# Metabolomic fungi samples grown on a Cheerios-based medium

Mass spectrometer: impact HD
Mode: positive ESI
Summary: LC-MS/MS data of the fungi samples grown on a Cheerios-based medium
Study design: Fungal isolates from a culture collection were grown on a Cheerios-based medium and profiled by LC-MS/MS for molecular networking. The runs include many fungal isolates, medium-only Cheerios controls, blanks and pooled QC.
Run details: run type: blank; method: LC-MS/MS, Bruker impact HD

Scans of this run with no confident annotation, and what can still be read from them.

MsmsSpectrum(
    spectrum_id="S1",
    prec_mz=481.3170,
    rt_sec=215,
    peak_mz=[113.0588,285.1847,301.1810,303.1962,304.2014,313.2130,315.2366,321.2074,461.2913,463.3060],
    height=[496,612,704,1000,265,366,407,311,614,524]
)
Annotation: Tentative composition C27H45O7+. Another ion of the same compound would help confirm this.

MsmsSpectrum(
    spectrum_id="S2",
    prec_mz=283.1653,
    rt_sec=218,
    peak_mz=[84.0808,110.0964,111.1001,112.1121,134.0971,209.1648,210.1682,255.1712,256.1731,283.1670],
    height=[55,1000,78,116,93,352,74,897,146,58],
    annotation=["C5H10N+","C7H12N+","","C7H14N+","C9H12N+","C12H21N2O+","","","","C14H23N2O4+ precursor"]
)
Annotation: Ion C14H23N2O4+, likely [M+H]+ of C14H22N2O4; structure open.

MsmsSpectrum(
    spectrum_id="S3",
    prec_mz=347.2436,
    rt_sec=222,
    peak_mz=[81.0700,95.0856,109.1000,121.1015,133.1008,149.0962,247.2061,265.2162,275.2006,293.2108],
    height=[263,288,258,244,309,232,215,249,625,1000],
    annotation=["C6H9+","C7H11+","","C9H13+","C10H13+","C10H13O+","C17H27O+","C17H29O2+","C18H27O2+","C18H29O3+"]
)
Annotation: Ion C18H35O6+, likely [M+H]+ of C18H34O6; structure open.
Chance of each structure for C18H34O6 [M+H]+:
- Phloionic acid, O=C(O)CCCCCCCC(O)C(O)CCCCCCCC(=O)O: 0.30
- none of these: 0.70

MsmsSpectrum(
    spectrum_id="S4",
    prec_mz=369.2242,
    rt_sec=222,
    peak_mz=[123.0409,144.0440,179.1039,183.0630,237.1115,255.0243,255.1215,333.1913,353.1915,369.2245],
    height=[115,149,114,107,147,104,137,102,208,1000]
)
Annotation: The ion is C18H34NaO6+. Another ion of the same compound would help confirm this.

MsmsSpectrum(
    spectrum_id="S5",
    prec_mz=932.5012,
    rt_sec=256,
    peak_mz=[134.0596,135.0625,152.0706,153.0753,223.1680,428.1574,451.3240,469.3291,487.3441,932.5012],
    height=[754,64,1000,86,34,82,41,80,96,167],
    annotation=["C8H8NO+","","C8H10NO2+","","","","","C30H45O4+","","C49H74NO16+ precursor"]
)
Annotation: Tentatively monodeglucosyl avenacin A-1, CNc1ccccc1C(=O)OC1CC2(C)C(O)CC3(C)C4(C)CCC5C(C)(CO)C(OC6OCC(O)C(O)C6OC6OC(CO)C(O)C(O)C6O)CCC5(C)C4CC4OC43C2CC1(C)C=O or a related isomer (C49H73NO16, [M+H]+).
Chance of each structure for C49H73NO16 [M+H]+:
- monodeglucosyl avenacin A-1, CNc1ccccc1C(=O)OC1CC2(C)C(O)CC3(C)C4(C)CCC5C(C)(CO)C(OC6OCC(O)C(O)C6OC6OC(CO)C(O)C(O)C6O)CCC5(C)C4CC4OC43C2CC1(C)C=O: 0.13
- CNc1ccccc1C(=O)OC1CC2(C)C(O)CC3(C)C4(C)CCC5C(C)(CO)C(OC6OCC(OC7OC(CO)C(O)C(O)C7O)C(O)C6O)CCC5(C)C4CC4OC43C2CC1(C)C=O: 0.06
- CNc1ccccc1C(=O)OC1CC2(C)C(O)CC3(C)C4(C)CCC5C(C)(C)C(OC6OCC(O)C(O)C6OC6OC(CO)C(O)C(O)C6O)CCC5(C)C4CC4OC43C2(O)CC1(C)C=O (in silico): 0.05
- none of these: 0.76

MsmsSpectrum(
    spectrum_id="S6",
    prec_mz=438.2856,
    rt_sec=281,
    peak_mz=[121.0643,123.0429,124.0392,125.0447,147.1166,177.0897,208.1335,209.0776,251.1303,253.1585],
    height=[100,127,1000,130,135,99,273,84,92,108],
    annotation=["C8H9O+","","","","C11H15+","","C12H18NO2+","","",""]
)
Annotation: Tentative composition C24H40NO6+.

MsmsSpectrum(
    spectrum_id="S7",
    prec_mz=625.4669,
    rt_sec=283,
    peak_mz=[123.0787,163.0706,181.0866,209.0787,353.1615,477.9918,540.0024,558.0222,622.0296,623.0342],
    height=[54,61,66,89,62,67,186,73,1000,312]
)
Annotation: Tentative composition C36H65O8+. Another ion of the same compound would help confirm this. Much of the strong signal is not assigned to this ion.

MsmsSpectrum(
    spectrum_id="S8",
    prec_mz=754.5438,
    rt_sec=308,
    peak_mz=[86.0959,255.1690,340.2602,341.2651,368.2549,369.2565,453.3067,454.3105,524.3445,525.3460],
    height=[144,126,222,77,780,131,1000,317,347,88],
    annotation=["C5H12N+","","","","","","C23H41N4O5+","","C26H46N5O6+",""]
)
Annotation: Tentatively CCCCCCCC(=O)NCC(=O)NC(C)C(=O)NC(CC(C)C)C(=O)NC(C)(C)C(=O)NC(C)C(=O)NC(C(=O)NC(CO)CC(C)C)C(C)CC or a related isomer (C38H71N7O8, [M+H]+). Likely class: Polypeptides.
Chance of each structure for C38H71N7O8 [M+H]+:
- CCCCCCCC(=O)NCC(=O)NC(C)C(=O)NC(CC(C)C)C(=O)NC(C)(C)C(=O)NC(C)C(=O)NC(C(=O)NC(CO)CC(C)C)C(C)CC: 0.21
- CCCCCCCC(=O)NCC(=O)NC(C)C(=O)NC(CC(C)C)C(=O)NC(C)(C)C(=O)NC(C)C(=O)NC(CC(C)C)C(=O)NC(CO)CC(C)C: 0.06
- none of these: 0.73

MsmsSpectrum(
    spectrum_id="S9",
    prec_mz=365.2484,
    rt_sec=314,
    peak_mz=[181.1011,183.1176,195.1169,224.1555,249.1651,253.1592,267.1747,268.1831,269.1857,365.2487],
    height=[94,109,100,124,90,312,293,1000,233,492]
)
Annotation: Tentative composition C25H33O2+.

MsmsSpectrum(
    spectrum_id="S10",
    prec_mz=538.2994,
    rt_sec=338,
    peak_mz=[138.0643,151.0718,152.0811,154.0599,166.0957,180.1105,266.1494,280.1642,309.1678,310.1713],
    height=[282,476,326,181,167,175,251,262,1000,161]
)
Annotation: By mass alone: 152.0811 C7H10N3O+. Formula: undetermined. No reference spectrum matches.

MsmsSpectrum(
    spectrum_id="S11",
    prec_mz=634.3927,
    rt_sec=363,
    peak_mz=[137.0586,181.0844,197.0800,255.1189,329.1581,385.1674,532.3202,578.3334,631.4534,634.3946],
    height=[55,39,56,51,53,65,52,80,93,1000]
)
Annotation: Formula: undetermined. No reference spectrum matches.

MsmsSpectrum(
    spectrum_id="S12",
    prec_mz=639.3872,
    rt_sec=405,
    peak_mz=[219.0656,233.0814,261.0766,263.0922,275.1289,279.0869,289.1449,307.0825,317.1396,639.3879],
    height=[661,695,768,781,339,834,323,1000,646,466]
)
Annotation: Tentative composition C36H56NaO8+.

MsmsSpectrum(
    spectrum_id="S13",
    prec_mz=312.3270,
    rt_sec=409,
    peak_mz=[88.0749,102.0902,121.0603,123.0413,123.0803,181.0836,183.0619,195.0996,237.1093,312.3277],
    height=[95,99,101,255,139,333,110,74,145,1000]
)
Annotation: Formula: undetermined. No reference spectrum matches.
